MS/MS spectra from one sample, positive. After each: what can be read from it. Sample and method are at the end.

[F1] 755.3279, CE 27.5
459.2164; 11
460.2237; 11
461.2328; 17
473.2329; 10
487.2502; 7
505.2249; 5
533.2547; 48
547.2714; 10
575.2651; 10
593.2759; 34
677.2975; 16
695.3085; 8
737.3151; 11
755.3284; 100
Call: Tentative formulas, best first: C39H46F3N4O8+ (score 0.74, explains 100%); C41H47N4O10+ (score 0.18, explains 95%). Top candidate: [M+H]+ of C39H45F3N4O8. If C39H46F3N4O8+: fragments: 737.3151 C39H44F3N4O7+, 695.3085 C37H42F3N4O6+. Precursor loses C2H4O2 to 695.3085, C6H10O5 to 593.2759, C6H12O6 to 575.2651.

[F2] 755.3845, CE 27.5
53.0395; 4
81.0342; 9 C5H5O+
85.0289; 5 C4H5O2+
97.0291; 5 C5H5O2+
99.0445; 100 C5H7O2+
117.0548; 11 C5H9O3+
127.0392; 4 C6H7O3+
145.0498; 4
145.1014; 4
261.0967; 13 C11H17O7+
279.2105; 4 C21H27+
297.2211; 18 C21H29O+
315.2317; 22 C21H31O2+
423.1493; 4 C17H27O12+
Call: Best ion formula, uncertain: C38H59O15+.

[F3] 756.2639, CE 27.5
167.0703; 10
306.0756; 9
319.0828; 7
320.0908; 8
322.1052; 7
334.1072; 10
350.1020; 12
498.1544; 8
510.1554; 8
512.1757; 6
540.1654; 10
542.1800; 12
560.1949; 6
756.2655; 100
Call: Tentative formulas, best first: C27H47N3NaO20+ (score 0.19, explains 100%).

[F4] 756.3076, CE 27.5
81.0342; 11 C5H5O+
99.0446; 93 C5H7O2+
173.0598; 10 C11H9O2+
175.0755; 8 C11H11O2+
190.0627; 9
205.0861; 29 C12H13O3+
311.1282; 10 C19H19O4+
319.0838; 9
320.0915; 8 C19H14NO4+
334.1090; 26 C20H16NO4+
336.1235; 20 C20H18NO4+
340.1311; 10
370.1417; 48 C21H22O6+•
401.1599; 100 C22H25O7+
Call: Best ion formula, uncertain: C35H50NO17+.

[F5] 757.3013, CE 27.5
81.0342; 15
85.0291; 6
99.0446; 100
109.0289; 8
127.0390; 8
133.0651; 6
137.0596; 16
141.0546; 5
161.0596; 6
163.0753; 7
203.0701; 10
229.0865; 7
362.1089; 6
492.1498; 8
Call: Fragments with one fitting formula: 141.0546 C7H9O3+, 127.0390 C6H7O3+, 109.0289 C6H5O2+, 99.0446 C5H7O2+, 85.0291 C4H5O2+, 81.0342 C5H5O+.

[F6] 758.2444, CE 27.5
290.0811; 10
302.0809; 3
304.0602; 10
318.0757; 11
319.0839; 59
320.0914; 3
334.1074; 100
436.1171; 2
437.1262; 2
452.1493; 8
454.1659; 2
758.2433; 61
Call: Tentative formulas, best first: C40H40NO14+ (score 0.55, explains 100%). If C40H40NO14+: fragment formulas: 452.1493 C28H22NO5+, 334.1074 C20H16NO4+, 318.0757 C19H12NO4+, 304.0602 C18H10NO4+, 290.0811 C18H12NO3+.

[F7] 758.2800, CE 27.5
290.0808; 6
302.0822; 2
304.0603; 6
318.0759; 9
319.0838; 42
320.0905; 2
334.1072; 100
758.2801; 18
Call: Tentative formulas, best first: C41H44NO13+ (score 0.53, explains 100%). Top candidate: [M+H]+ of C41H43NO13. If C41H44NO13+: assigned ions: 334.1072 C20H16NO4+, 318.0759 C19H12NO4+, 304.0603 C18H10NO4+, 290.0808 C18H12NO3+.

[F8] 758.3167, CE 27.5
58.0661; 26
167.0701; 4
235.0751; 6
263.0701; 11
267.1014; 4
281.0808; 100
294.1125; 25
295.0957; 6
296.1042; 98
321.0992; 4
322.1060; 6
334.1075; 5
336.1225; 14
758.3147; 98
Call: Tentative formulas, best first: C42H48NO12+ (score 0.39, explains 92%).

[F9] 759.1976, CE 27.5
61.0292; 2
73.0293; 3
85.0291; 4 C4H5O2+
97.0290; 3
303.0499; 100 C15H11O7+
465.1030; 27 C21H21O12+
Call: [M+H]+ of C32H38O21; a weak lead is O=c1c(OC2OC(CO)C(O)C(O)C2OC2OCC(O)C(O)C2O)c(-c2ccc(O)c(O)c2)oc2cc(OC3OC(CO)C(O)C(O)C3O)cc(O)c12 or something close to it. Class: Flavonoids.
Chance of each structure for C32H38O21 [M+H]+: O=c1c(OC2OC(CO)C(O)C(O)C2OC2OCC(O)C(OC3OC(CO)C(O)C(O)C3O)C2O)c(-c2ccc(O)c(O)c2)oc2cc(O)cc(O)c12, p=0.07; O=c1c(OC2OC(CO)C(O)C(O)C2OC2OCC(O)C(O)C2O)c(-c2ccc(O)c(O)c2)oc2cc(OC3OC(CO)C(O)C(O)C3O)cc(O)c12, p=0.04; something else, p=0.89

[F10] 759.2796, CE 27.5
203.0702; 100 C12H11O3+
269.1171; 8 C17H17O3+
299.0549; 6 C16H11O6+
321.1144; 2
339.1219; 2
355.1192; 2
365.1021; 5 C21H17O6+
759.2783; 17 C45H43O11+ (precursor)
Call: Tentatively Kuwanon W, CC(C)=CCc1c(-c2ccc(O)cc2O)oc2c(C3C=C(C)CC(c4ccc(O)cc4O)C3C(=O)c3ccc4c(c3O)C=CC(C)(C)O4)c(O)cc(O)c2c1=O (C45H42O11, [M+H]+). Class: Flavonoids.
Chance of each structure for C45H42O11 [M+H]+: Kuwanon W, CC(C)=CCc1c(-c2ccc(O)cc2O)oc2c(C3C=C(C)CC(c4ccc(O)cc4O)C3C(=O)c3ccc4c(c3O)C=CC(C)(C)O4)c(O)cc(O)c2c1=O, p=0.57; CC(C)=CCc1c(-c2ccc(O)cc2O)oc2c(C3C=C(C)CC(c4cc(O)cc(O)c4)C3C(=O)c3ccc4c(c3O)C=CC(C)(C)O4)c(O)cc(O)c2c1=O, p=0.05; CC(C)=CCc1c(-c2ccc(O)cc2O)oc2c(C3C=C(C)CC(c4ccc(O)cc4O)C3C(=O)c3cc4c(cc3O)C=CC(C)(C)O4)c(O)cc(O)c2c1=O, p=0.04; something else, p=0.34

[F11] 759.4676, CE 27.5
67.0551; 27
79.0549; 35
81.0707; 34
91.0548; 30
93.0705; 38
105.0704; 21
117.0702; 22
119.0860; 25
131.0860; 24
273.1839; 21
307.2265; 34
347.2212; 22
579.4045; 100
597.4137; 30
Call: Tentative formulas, best first: C43H67O11+ (score 0.53, explains 81%). Top candidate: [M+H]+ of C43H66O11. If C43H67O11+: fragments: 597.4137 C37H57O6+, 579.4045 C37H55O5+, 347.2212 C21H31O4+, 307.2265 C19H31O3+, 131.0860 C10H11+, 119.0860 C9H11+, 117.0702 C9H9+, 105.0704 C8H9+, 93.0705 C7H9+, 91.0548 C7H7+, 81.0707 C6H9+, 79.0549 C6H7+, 67.0551 C5H7+. Precursor loses C6H10O5 to 597.4137, C6H12O6 to 579.4045.

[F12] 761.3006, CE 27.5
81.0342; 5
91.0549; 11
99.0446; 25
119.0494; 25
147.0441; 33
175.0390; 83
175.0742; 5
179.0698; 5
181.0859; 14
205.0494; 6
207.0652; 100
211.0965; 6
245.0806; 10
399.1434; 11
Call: Fragments with one fitting formula: 99.0446 C5H7O2+, 91.0549 C7H7+, 81.0342 C5H5O+.

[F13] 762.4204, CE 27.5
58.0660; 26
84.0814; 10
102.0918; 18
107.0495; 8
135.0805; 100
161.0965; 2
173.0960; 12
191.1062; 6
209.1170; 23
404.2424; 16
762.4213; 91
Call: Fragments with one fitting formula: 135.0805 C9H11O+, 107.0495 C7H7O+, 102.0918 C5H12NO+, 84.0814 C5H10N+.

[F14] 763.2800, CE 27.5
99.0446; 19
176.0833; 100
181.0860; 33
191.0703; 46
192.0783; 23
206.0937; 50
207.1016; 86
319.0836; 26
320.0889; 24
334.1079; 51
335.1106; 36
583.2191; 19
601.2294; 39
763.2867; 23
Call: Precursor loses C6H10O5 to 601.2294, C6H12O6 to 583.2191. Fragments with one fitting formula: 99.0446 C5H7O2+.

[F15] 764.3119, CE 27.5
166.0625; 6
181.0859; 51 C10H13O3+
190.0634; 10 C11H10O3+•
199.0756; 27 C13H11O2+
205.0859; 34 C12H13O3+
304.1080; 11
305.1156; 20
320.0914; 100 C19H14NO4+
321.1124; 29 C20H17O4+
334.1073; 9 C20H16NO4+
335.1271; 7 C21H19O4+
336.1354; 52 C21H20O4+•
367.1535; 90 C22H23O5+
427.1766; 19 C24H27O7+
Call: Best ion formula, uncertain: C37H50NO16+.

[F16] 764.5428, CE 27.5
57.0344; 3
57.0708; 25 C4H9+
67.0551; 7 C5H7+
71.0863; 17 C5H11+
81.0706; 8 C6H9+
83.0861; 8 C6H11+
85.1019; 11 C6H13+
95.0861; 15 C7H11+
98.9845; 14 H4O4P+
109.1016; 9 C8H13+
155.0105; 17 C3H8O5P+
313.2735; 100 C19H37O3+
449.2670; 31 C22H42O7P+
467.2760; 10 C22H44O8P+
Call: Best ion formula, uncertain: C40H79NO10P+.

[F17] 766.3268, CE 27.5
111.0443; 8 C6H7O2+
153.0546; 32 C8H9O3+
253.0858; 17 C16H13O3+
253.1216; 9 C17H17O2+
281.1170; 11 C18H17O3+
299.1275; 13 C18H19O4+
309.1123; 12 C19H17O4+
313.1066; 25 C18H17O5+
313.1432; 12 C19H21O4+
327.1225; 58 C19H19O5+
331.1535; 10 C19H23O5+
341.1388; 9 C20H21O5+
359.1486; 100 C20H23O6+
389.1589; 27 C21H25O7+
Call: Likely formula C37H48O16 ([M+NH4]+, ion C37H52NO16+). Class: 2-arylbenzofuran flavonoids.

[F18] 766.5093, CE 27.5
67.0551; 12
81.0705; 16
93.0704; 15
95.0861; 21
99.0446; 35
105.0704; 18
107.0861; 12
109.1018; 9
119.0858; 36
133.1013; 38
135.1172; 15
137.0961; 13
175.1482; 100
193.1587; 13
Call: Fragments with one fitting formula: 137.0961 C9H13O+, 135.1172 C10H15+, 133.1013 C10H13+, 119.0858 C9H11+, 109.1018 C8H13+, 107.0861 C8H11+, 105.0704 C8H9+, 99.0446 C5H7O2+, 95.0861 C7H11+, 93.0704 C7H9+, 81.0705 C6H9+.

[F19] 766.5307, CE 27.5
57.0709; 18 C4H9+
71.0864; 34 C5H11+
85.1020; 22 C6H13+
87.0447; 18 C4H7O2+
89.0604; 88 C4H9O2+
121.0653; 20 C8H9O+
133.0860; 27 C6H13O3+
135.0808; 10 C9H11O+
147.0813; 9 C10H11O+
177.1127; 9 C8H17O4+
247.2054; 16 C17H27O+
291.2326; 10 C19H31O2+
749.5027; 46 C39H73O13+
766.5323; 100 C39H76NO13+ (precursor)
Call: [M+NH4]+ of C39H72O13; a weak lead is CCCCCCCCCc1ccc(OCCOCCOCCOCCOCCOCCOCCOCCOCCOCCOCCOCCO)cc1 or something close to it.
Chance of each structure for C39H72O13 [M+NH4]+: CCCCCCCCCc1ccc(OCCOCCOCCOCCOCCOCCOCCOCCOCCOCCOCCOCCO)cc1, p=0.33; CCCCCCC(C)(C)c1ccc(OCCOCCOCCOCCOCCOCCOCCOCCOCCOCCOCCOCCO)cc1, p=0.04; something else, p=0.63

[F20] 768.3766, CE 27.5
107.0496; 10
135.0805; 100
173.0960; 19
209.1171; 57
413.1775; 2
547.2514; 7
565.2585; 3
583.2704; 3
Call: Fragments with one fitting formula: 135.0805 C9H11O+, 107.0496 C7H7O+.

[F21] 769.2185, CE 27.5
287.0548; 100 C15H11O6+
769.2181; 14 C34H41O20+ (precursor)
Call: Best ion formula, uncertain: C34H41O20+.

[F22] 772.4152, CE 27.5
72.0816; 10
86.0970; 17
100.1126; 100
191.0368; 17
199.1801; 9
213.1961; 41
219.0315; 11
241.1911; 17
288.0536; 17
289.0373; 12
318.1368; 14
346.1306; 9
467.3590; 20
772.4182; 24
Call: Fragments with one fitting formula: 100.1126 C6H14N+, 86.0970 C5H12N+.

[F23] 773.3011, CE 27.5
81.0343; 28 C5H5O+
85.0291; 21 C4H5O2+
99.0446; 100 C5H7O2+
107.0495; 16 C7H7O+
119.0494; 16 C8H7O+
147.0443; 17 C9H7O2+
167.0703; 35 C9H11O3+
175.0391; 46 C10H7O3+
181.0860; 21 C10H13O3+
207.0653; 52 C11H11O4+
275.0912; 29 C15H15O5+
352.1288; 19
411.1428; 20 C23H23O7+
429.1543; 66 C23H25O8+
Call: Best ion formula, uncertain: C39H49O16+.

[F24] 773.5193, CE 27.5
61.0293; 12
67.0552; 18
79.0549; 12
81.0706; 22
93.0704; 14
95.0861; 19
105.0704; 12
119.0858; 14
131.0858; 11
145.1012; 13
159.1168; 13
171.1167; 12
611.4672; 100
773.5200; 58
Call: Precursor loses C6H10O5 to 611.4672. Fragments with one fitting formula: 171.1167 C13H15+, 159.1168 C12H15+, 145.1012 C11H13+, 131.0858 C10H11+, 119.0858 C9H11+, 105.0704 C8H9+, 95.0861 C7H11+, 93.0704 C7H9+, 81.0706 C6H9+, 79.0549 C6H7+.

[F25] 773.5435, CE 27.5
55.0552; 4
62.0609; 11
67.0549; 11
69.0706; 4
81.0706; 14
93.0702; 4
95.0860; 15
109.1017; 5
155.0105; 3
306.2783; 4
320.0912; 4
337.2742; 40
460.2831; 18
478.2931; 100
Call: Fragments with one fitting formula: 95.0860 C7H11+, 81.0706 C6H9+, 67.0549 C5H7+.

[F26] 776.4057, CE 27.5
81.0343; 8 C5H5O+
85.0289; 5 C4H5O2+
97.0288; 6 C5H5O2+
99.0446; 100 C5H7O2+
117.0548; 7 C5H9O3+
255.2100; 6 C19H27+
261.0969; 12 C11H17O7+
301.2156; 8 C20H29O2+
319.0837; 14 C19H13NO4+•
320.0894; 9
334.1071; 28 C20H16NO4+
335.1096; 14
336.1190; 7
423.1490; 15 C17H27O12+
Call: Best ion formula, uncertain: C37H62NO16+.

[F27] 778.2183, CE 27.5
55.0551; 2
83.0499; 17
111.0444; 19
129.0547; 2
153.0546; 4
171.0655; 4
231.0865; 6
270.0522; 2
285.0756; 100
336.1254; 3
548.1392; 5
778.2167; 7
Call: Fragments with one fitting formula: 111.0444 C6H7O2+, 83.0499 C5H7O+.

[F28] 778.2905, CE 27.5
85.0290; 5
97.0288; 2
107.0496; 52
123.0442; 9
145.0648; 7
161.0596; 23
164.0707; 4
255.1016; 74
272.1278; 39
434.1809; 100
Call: Fragments with one fitting formula: 123.0442 C7H7O2+, 107.0496 C7H7O+.

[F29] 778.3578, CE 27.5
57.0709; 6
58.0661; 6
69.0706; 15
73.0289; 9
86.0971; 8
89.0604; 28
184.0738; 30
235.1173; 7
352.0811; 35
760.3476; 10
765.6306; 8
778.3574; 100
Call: Precursor loses H2O to 760.3476. Fragments with one fitting formula: 89.0604 C4H9O2+, 86.0971 C5H12N+, 73.0289 C3H5O2+, 69.0706 C5H9+.

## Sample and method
Source given for the study: Coptis chinensis
MS platform: Q Exactive
Project: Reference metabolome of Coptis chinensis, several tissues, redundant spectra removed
